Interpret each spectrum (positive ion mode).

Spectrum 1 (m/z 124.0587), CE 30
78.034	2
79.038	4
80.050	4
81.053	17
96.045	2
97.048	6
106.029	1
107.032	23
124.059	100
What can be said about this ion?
Composition C6H7N2O+; not identified further. What was isolated is the M+1 isotope of that ion.

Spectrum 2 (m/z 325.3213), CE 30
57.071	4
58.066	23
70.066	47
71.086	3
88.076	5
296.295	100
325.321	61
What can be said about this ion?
Best ion formula, uncertain: C20H41N2O+.
Peaks:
  325.321 = C20H41N2O+ (precursor)
  296.295 = C19H38NO+ (loss of CH3N)
  88.076 = C4H10NO+
  70.066 = C4H8N+
  58.066 = C3H8N+

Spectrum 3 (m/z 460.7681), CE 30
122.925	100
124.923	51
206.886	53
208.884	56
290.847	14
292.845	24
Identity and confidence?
Likely inorganic or metal-containing ion.

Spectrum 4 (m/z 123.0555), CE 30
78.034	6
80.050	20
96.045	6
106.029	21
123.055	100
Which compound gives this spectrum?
[M+H]+ of C6H6N2O; best candidate, uncertain: Nicotinamide, NC(=O)c1cccnc1.
Peaks:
  123.055 = C6H7N2O+ (precursor)
  106.029 = C6H4NO+ (loss of NH3)
  96.045 = C5H6NO+ (loss of HCN)
  80.050 = C5H6N+ (loss of HNCO)
  78.034 = C5H4N+ (loss of CH3NO)
Candidates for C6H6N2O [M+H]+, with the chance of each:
  0.64 Nicotinamide, NC(=O)c1cccnc1
  0.36 other

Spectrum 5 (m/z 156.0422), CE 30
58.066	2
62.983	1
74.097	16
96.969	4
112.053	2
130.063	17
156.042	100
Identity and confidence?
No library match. No confident formula. Neutral losses: C3H9N to 96.969, H3PO4 to 58.066.

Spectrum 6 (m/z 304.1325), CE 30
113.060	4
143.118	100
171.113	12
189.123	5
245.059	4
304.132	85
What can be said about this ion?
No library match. Ranked ion formulas (unconfirmed): C12H22N3O4S+ (62% of fragment height). Top candidate: [M+H]+ of C12H21N3O4S. Assuming C12H22N3O4S+: assigned ions: 189.123 C8H17N2O3+, 171.113 C8H15N2O2+, 143.118 C7H15N2O+.

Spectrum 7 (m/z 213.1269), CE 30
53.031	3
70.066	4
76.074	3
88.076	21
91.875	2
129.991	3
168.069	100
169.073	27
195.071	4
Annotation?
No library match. No confident formula. Neutral losses: C2H7N to 168.069.

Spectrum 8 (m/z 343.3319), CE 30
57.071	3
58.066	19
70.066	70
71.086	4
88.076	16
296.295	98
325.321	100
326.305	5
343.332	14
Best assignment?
Ion C20H43N2O2+, likely [M+H]+ of C20H42N2O2; structure open.
Peaks:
  343.332 = C20H43N2O2+ (precursor)
  326.305 = C20H40NO2+ (loss of NH3)
  296.295 = C19H38NO+ (loss of CH5NO)
  88.076 = C4H10NO+
  70.066 = C4H8N+
  58.066 = C3H8N+

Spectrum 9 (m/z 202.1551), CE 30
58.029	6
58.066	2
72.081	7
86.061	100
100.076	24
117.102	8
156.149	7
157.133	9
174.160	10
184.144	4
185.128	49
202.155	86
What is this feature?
[M+H]+ of C9H19N3O2; best candidate, uncertain: N-[4-(3-formamidopropylamino)butyl]formamide, O=CNCCCCNCCCNC=O. Class: Carboxylic acids and derivatives.
Peaks:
  202.155 = C9H20N3O2+ (precursor)
  185.128 = C9H17N2O2+ (loss of NH3)
  184.144 = C9H18N3O+ (loss of H2O)
  174.160 = C8H20N3O+ (loss of CO)
  157.133 = C8H17N2O+ (loss of CH3NO)
  156.149 = C8H18N3+ (loss of CH2O2)
  117.102 = C5H13N2O+ (loss of C4H7NO)
  100.076 = C5H10NO+ (loss of C4H10N2O)
  86.061 = C4H8NO+ (loss of C5H12N2O)
  72.081 = C4H10N+ (loss of C5H10N2O2)
  58.029 = C2H4NO+ (loss of C7H16N2O)
Candidates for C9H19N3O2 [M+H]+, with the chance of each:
  0.66 N-[4-(3-formamidopropylamino)butyl]formamide, O=CNCCCCNCCCNC=O
  0.34 other

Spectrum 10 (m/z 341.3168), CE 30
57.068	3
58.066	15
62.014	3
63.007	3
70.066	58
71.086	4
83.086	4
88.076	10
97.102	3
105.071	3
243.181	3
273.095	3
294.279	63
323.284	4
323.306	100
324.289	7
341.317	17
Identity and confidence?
Ion C20H41N2O2+, likely [M+H]+ of C20H40N2O2; structure open.
Peaks:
  341.317 = C20H41N2O2+ (precursor)
  323.306 = C20H39N2O+ (loss of H2O)
  294.279 = C19H36NO+ (loss of CH5NO)
  88.076 = C4H10NO+
  70.066 = C4H8N+
  58.066 = C3H8N+

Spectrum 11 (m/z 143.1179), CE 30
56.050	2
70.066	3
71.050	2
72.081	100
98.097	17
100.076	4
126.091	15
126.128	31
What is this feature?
Ion C7H15N2O+, likely [M+H]+ of C7H14N2O; structure open.
Peaks:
  126.091 = C7H12NO+ (loss of NH3)
  98.097 = C6H12N+ (loss of CH3NO)
  72.081 = C4H10N+ (loss of C3H5NO)

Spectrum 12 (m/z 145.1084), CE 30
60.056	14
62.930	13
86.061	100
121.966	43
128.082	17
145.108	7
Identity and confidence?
[M+H]+ of C5H12N4O; best candidate, uncertain: 4-guanidinobutanamide, NC(=O)CCCN=C(N)N.
Peaks:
  145.108 = C5H13N4O+ (precursor)
  128.082 = C5H10N3O+ (loss of NH3)
  86.061 = C4H8NO+ (loss of CH5N3)
Candidates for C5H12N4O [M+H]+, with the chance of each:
  0.68 4-guanidinobutanamide, NC(=O)CCCN=C(N)N
  0.06 4-(hydrazinylmethylideneamino)butanamide, NN=CNCCCC(N)=O
  0.03 2-(4-nitrosobutyl)guanidine, NC(N)=NCCCCN=O
  0.23 other

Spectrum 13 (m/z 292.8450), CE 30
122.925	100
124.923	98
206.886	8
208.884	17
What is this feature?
Likely inorganic or metal-containing ion.

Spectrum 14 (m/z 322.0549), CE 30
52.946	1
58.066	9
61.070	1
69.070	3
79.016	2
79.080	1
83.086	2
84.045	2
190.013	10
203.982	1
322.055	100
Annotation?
Ion C10H13KN5O5+, likely [M+K]+ of C10H13N5O5; structure open. Another ion of the same compound would help confirm this.
Peaks:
  322.055 = C10H13KN5O5+ (precursor)
  190.013 = C5H5KN5O+ (loss of C5H8O4)
  84.045 = C4H6NO+
  83.086 = C6H11+
  79.016 = C3HN3+•
  69.070 = C5H9+
  58.066 = C3H8N+

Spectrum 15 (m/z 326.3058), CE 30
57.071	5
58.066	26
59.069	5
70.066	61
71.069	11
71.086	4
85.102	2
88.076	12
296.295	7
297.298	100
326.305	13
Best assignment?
Best ion formula, uncertain: C20H40NO2+.

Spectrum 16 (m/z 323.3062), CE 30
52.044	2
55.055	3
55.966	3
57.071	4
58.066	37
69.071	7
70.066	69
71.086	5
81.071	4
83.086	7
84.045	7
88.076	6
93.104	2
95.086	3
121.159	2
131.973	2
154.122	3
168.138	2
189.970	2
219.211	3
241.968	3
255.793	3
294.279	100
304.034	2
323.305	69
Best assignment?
Best ion formula, uncertain: C20H39N2O+. Another ion of the same compound would help confirm this.
Peaks:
  323.305 = C20H39N2O+ (precursor)
  294.279 = C19H36NO+ (loss of CH3N)
  88.076 = C4H10NO+
  84.045 = C4H6NO+
  83.086 = C6H11+
  81.071 = C6H9+
  71.086 = C5H11+
  70.066 = C4H8N+
  69.071 = C5H9+
  58.066 = C3H8N+
  57.071 = C4H9+

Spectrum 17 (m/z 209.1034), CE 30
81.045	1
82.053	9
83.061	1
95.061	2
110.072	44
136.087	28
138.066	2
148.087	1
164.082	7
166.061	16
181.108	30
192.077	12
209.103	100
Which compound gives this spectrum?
Ion C9H13N4O2+, likely [M+H]+ of C9H12N4O2; structure open. Class: Carboxylic acids and derivatives.
Peaks:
  209.103 = C9H13N4O2+ (precursor)
  192.077 = C9H10N3O2+ (loss of NH3)
  181.108 = C8H13N4O+ (loss of CO)
  166.061 = C7H8N3O2+ (loss of C2H5N)
  164.082 = C8H10N3O+ (loss of CH3NO)
  138.066 = C6H8N3O+ (loss of C3H5NO)
  136.087 = C7H10N3+ (loss of C2H3NO2)
  110.072 = C5H8N3+ (loss of C4H5NO2)
Candidates, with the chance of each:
  0.10 3-(1H-imidazol-5-ylmethyl)-6-methylpiperazine-2,5-dione, CC1NC(=O)C(Cc2cnc[nH]2)NC1=O as [M+H]+ (in silico)
  0.06 Alanylhistidine, CC(N)C(=O)NC(Cc1cnc[nH]1)C(=O)O as [M+H-H2O]+
  0.03 3-(1H-imidazol-5-ylmethyl)-1-methylpiperazine-2,5-dione, CN1CC(=O)NC(Cc2cnc[nH]2)C1=O as [M+H]+
  0.81 other

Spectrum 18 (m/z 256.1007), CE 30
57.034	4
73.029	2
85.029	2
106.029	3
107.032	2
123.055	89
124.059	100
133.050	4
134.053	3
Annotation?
Best ion formula, uncertain: C11H15N2O5+. What was isolated is the M+1 isotope of that ion.

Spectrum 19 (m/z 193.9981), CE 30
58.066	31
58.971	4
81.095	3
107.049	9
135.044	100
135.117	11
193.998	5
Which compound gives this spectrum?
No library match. No confident formula.
